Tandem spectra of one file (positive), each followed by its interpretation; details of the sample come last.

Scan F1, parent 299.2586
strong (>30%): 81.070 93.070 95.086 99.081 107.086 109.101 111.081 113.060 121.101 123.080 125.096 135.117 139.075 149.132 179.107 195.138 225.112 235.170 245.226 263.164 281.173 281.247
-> Losses from the precursor: H2O to 281.247, 3 H2O to 245.226. Small ions: 113.060 C6H9O2+, 111.081 C7H11O+, 109.101 C8H13+, 99.081 C6H11O+, 95.086 C7H11+, 93.070 C7H9+, 81.070 C6H9+. No formula scored well. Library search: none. Observed at 291 s.

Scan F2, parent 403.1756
strong (>30%): 105.070 [C8H9+] 121.065 [C8H9O+]
medium (5-30%): 69.034 [C4H5O+] 74.096 93.070 [C7H9+] 116.053
weak (<5%): 119.049 [C8H7O+]
-> C22H27O7+; most likely C22H26O7 as [M+H]+. No structure assigned. Confidence 0.84. Observed at 292 s.

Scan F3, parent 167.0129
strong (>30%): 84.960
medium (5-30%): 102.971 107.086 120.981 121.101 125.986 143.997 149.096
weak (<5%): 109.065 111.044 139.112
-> Reads as calcium adduct ion (CaC5H7N2O2+). Confidence 0.54. Observed at 299 s.

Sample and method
Species named by the depositors: Cyanobacteria
MS platform: Q Exactive
Study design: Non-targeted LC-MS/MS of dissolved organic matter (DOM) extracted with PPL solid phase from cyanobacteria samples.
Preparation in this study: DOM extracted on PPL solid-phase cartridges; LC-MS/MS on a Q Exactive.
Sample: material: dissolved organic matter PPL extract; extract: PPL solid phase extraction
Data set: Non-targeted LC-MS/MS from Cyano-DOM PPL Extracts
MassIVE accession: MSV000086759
